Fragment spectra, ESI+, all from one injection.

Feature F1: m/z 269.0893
[132.078] 86 C4H10N3O2+ loss of C6H3NO3;
[132.103] 55;
[133.054] 23;
[136.062] 173 C4H10NO4+ loss of C6H3N3O;
[137.047] 999 C5H5N4O+ (piece *n1cnc2c(=O)nc[nH]c21);
[138.046] 71;
[194.052] 32;
[269.085] 23
-> Likely Inosine, O=c1nc[nH]c2c1ncn2C1OC(CO)C(O)C1O (C10H12N4O5, [M+H]+). Likely class: Purine nucleosides. Estimated probability 0.89. RT 0.4 min.
Chance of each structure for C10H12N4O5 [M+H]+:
Inosine, O=c1nc[nH]c2c1ncn2C1OC(CO)C(O)C1O 0.89
none of these 0.11

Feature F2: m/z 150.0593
[84.044] 23 C4H6NO+ loss of CH6OS;
[85.044] 38;
[86.059] 33;
[103.041] 37;
[103.056] 50;
[104.055] 293 C4H10NS+ loss of CH2O2;
[105.054] 50;
[105.959] 25;
[106.051] 25;
[119.024] 38;
[122.016] 28;
[128.022] 71;
[131.051] 68;
[133.031] 303 C5H9O2S+ loss of NH3;
[134.037] 37;
[135.031] 68;
[150.060] 999 precursor
-> Likely Methionine, CSCCC(N)C(=O)O (C5H11NO2S, [M+H]+). Likely class: Carboxylic acids and derivatives. A better scan would help confirm this. Estimated probability 0.82. RT 0.4 min.
Chance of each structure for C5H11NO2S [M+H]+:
Methionine, CSCCC(N)C(=O)O 0.82
none of these 0.18

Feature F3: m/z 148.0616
[79.054] 21;
[84.045] 179 C4H6NO+ loss of CH2O2 + H2O;
[84.958] 31;
[85.065] 24;
[85.083] 29;
[102.056] 118 C4H8NO2+ loss of CH2O2;
[103.052] 23;
[104.054] 50;
[119.045] 21;
[120.080] 63;
[130.052] 336 C5H8NO3+ loss of H2O;
[130.087] 64;
[131.093] 49;
[133.034] 68;
[136.997] 25;
[148.061] 999 precursor
-> Likely glutamic acid, NC(CCC(=O)O)C(=O)O (C5H9NO4, [M+H]+). A better scan would help confirm this. Estimated probability 0.88. RT 0.4 min.
Chance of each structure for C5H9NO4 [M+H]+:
glutamic acid, NC(CCC(=O)O)C(=O)O 0.88
none of these 0.12

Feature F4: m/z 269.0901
[119.040] 25;
[132.077] 31;
[136.062] 248 C4H10NO4+ loss of C6H3N3O;
[137.047] 999 C5H5N4O+ (piece *n1cnc2c(=O)nc[nH]c21);
[138.048] 76;
[166.082] 23;
[269.087] 44
-> Likely Inosine, O=c1nc[nH]c2c1ncn2C1OC(CO)C(O)C1O (C10H12N4O5, [M+H]+). Likely class: Purine nucleosides. Estimated probability 0.89. RT 0.4 min.
Chance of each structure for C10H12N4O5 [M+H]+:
Inosine, O=c1nc[nH]c2c1ncn2C1OC(CO)C(O)C1O 0.89
none of these 0.11

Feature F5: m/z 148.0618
[84.045] 556 C4H6NO+ loss of CH2O2 + H2O;
[84.082] 320;
[102.056] 264 C4H8NO2+ loss of CH2O2;
[119.046] 67;
[124.033] 65;
[130.051] 350 C5H8NO3+ loss of H2O;
[131.054] 114;
[131.088] 67;
[133.033] 107;
[148.061] 999 precursor
-> Likely glutamic acid, NC(CCC(=O)O)C(=O)O or a close isomer (C5H9NO4, [M+H]+). Likely class: Carboxylic acids and derivatives. Estimated probability 0.80. RT 0.5 min.
Chance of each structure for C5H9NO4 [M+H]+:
glutamic acid, NC(CCC(=O)O)C(=O)O 0.46
none of these 0.54

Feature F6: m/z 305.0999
[76.040] 185 C2H6NO2+;
[84.044] 462 C4H6NO+;
[85.046] 61;
[88.041] 53 C3H6NO2+;
[102.055] 76 C4H8NO2+;
[130.051] 999 C5H8NO3+ loss of C6H9NO5;
[131.047] 77 C4H7N2O3+ loss of C7H10O5;
[131.995] 42;
[136.040] 61 C7H6NO2+ loss of C4H11NO6;
[144.013] 43;
[145.064] 39;
[148.061] 562 C5H10NO4+ loss of C6H7NO4;
[158.043] 107;
[162.025] 53;
[177.035] 239;
[179.049] 131;
[185.037] 40;
[212.055] 39;
[231.046] 189;
[232.048] 38;
[233.058] 53 C11H9N2O4+ loss of H8O4;
[235.021] 163 C6H7N2O8+ loss of C5H10;
[240.052] 62 C10H10NO6+ loss of CH7NO2;
[245.059] 39;
[257.072] 48;
[258.061] 69 C10H12NO7+ loss of CH5NO;
[276.076] 108 C10H14NO8+ loss of CH3N;
[305.096] 58
-> C11H17N2O8+; most likely C11H16N2O8 as [M+H]+. No structure assigned. Estimated probability 0.86. RT 0.5 min.
Chance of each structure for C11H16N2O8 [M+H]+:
spaglumic acid, CC(=O)NC(CC(=O)O)C(=O)NC(CCC(=O)O)C(=O)O 0.13
CC(=O)NC(CC(=O)NC(CCC(=O)O)C(=O)O)C(=O)O 0.08
none of these 0.79

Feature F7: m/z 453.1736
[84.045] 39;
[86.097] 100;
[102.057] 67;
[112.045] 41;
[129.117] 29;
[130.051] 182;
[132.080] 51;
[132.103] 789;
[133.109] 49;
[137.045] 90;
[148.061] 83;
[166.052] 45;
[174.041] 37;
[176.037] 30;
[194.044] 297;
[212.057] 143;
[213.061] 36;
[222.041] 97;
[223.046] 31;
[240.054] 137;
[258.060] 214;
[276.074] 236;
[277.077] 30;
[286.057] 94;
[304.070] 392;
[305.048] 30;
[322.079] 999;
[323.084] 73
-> Small ions: 102.057 C4H8NO2+, 86.097 C5H12N+. RT 0.5 min.

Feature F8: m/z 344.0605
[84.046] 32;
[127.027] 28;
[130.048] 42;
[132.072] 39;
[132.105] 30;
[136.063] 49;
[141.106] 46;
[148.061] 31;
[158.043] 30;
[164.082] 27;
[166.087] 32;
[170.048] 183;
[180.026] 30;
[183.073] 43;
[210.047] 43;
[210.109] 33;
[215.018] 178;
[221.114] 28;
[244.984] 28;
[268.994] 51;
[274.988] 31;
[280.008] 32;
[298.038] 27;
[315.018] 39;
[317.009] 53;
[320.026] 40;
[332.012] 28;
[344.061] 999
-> The ion is C11H15NNaO10+. Another ion of the same compound would help confirm this. RT 0.5 min.

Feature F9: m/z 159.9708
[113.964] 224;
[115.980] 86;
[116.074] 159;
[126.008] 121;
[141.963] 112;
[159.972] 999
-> Ion formula probably C4H2NO4S+. A better scan would help confirm this. RT 0.5 min.

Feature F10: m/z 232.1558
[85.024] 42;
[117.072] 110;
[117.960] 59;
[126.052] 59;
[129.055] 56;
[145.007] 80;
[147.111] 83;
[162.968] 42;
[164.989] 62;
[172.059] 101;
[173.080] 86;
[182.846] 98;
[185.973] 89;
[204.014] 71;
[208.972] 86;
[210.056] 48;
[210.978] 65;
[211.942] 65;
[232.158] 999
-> Ion formula probably C11H22NO4+. A better scan would help confirm this. RT 0.6 min.

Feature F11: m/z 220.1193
[84.950] 69;
[90.055] 141 C3H8NO2+ loss of C6H10O3;
[98.027] 65;
[116.070] 72 C5H10NO2+ loss of C4H8O3;
[129.975] 106;
[133.053] 120;
[137.042] 82;
[137.967] 82;
[142.041] 62;
[159.090] 96;
[173.048] 41;
[179.984] 79;
[184.099] 89 C9H14NO3+ loss of 2 H2O;
[189.981] 89;
[201.964] 127;
[202.110] 470 C9H16NO4+ loss of H2O;
[210.996] 117;
[211.023] 65;
[220.120] 999 precursor
-> C9H18NO5+; most likely C9H17NO5 as [M+H]+. No structure assigned. Estimated probability 0.80. RT 0.6 min.
Chance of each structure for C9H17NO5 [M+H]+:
pantothenic acid, CC(C)(CO)C(O)C(=O)NCCC(=O)O 0.33
Hyacinthacine c4, CC1C(O)C(O)C2C(O)C(O)C(CO)N12 0.09
none of these 0.58

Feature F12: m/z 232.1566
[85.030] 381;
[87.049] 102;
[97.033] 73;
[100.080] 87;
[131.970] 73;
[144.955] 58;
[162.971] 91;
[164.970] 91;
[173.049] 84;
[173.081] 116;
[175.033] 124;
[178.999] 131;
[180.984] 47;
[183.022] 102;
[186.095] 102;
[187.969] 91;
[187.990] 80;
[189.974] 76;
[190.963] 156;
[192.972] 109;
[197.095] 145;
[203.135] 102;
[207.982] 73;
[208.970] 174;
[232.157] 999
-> Ion formula probably C11H22NO4+. A better scan would help confirm this. RT 0.6 min.

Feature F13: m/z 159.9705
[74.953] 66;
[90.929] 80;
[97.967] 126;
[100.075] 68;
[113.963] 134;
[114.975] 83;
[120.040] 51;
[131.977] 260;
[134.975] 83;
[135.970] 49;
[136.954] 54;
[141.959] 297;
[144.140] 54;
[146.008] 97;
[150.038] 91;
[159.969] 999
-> Ion formula probably C4H2NO4S+. This spectrum alone may not be enough to confirm it. RT 0.6 min.

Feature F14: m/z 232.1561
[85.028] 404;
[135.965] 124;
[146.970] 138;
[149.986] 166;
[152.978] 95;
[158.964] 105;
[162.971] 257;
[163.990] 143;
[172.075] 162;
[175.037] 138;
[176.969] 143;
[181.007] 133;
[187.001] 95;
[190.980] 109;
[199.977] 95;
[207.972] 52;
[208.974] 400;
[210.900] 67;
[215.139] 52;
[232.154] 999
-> Ion formula probably C11H22NO4+. A better scan would help confirm this. Some main peaks are unassigned, so the spectrum may be mixed. RT 0.6 min.

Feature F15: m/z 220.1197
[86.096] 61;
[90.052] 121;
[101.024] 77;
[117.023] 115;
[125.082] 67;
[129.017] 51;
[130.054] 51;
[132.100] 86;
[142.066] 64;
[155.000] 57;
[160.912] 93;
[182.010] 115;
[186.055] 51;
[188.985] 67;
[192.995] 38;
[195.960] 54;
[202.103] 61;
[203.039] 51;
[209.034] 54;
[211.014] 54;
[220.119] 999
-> Ion formula probably C9H18NO5+. A better scan would help confirm this. RT 0.6 min.

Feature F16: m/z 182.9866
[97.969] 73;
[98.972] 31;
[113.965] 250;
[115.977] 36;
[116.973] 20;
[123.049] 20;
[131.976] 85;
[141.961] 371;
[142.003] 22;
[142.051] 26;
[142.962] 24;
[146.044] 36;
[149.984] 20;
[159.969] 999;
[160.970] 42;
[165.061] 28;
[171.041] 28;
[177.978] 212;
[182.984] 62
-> Reads as inorganic or metal-containing ion. Estimated probability 0.80. RT 0.7 min.

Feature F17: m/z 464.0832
[130.935] 40;
[136.063] 119;
[162.077] 209 C6H12NO4+;
[166.085] 44;
[179.046] 40 C8H7N2O3+;
[186.076] 44;
[188.035] 42;
[188.057] 64;
[192.051] 157;
[206.071] 165;
[233.045] 52;
[234.070] 68;
[242.095] 42;
[251.984] 38;
[252.075] 999;
[253.076] 54;
[254.077] 44;
[256.096] 60;
[261.943] 50;
[304.908] 52;
[312.865] 68;
[313.986] 66;
[367.992] 46;
[389.029] 58;
[393.196] 48;
[398.171] 56;
[398.238] 40;
[464.082] 499 precursor
-> Likely N(6)-(1,2-dicarboxyethyl)-AMP, O=C(O)CC(Nc1ncnc2c1ncn2C1OC(COP(=O)(O)O)C(O)C1O)C(=O)O (C14H18N5O11P, [M+H]+). Estimated probability 0.89. RT 0.7 min.
Chance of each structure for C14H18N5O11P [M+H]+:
N(6)-(1,2-dicarboxyethyl)-AMP, O=C(O)CC(Nc1ncnc2c1ncn2C1OC(COP(=O)(O)O)C(O)C1O)C(=O)O 0.89
none of these 0.11

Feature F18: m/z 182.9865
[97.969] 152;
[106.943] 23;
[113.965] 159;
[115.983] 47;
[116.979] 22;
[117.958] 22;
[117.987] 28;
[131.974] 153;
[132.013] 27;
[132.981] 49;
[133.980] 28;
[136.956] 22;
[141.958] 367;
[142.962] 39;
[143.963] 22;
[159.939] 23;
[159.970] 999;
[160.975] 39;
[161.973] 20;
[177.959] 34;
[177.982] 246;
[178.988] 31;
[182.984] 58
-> Reads as inorganic or metal-containing ion. Estimated probability 0.80. RT 0.8 min.

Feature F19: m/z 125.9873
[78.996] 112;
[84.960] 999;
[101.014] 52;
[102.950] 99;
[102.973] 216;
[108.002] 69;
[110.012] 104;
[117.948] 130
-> Reads as calcium adduct ion (CaC3H4NO2+). A better scan would help confirm this. Estimated probability 0.69. RT 0.8 min.

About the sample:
Organism or sample type: Mus musculus
Instrument: Bruker impact HD (Q-TOF)
Preparation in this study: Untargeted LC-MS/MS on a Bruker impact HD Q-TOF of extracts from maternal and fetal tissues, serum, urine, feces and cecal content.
Material: fetal brain
Time: embryonic day 17.5
Title: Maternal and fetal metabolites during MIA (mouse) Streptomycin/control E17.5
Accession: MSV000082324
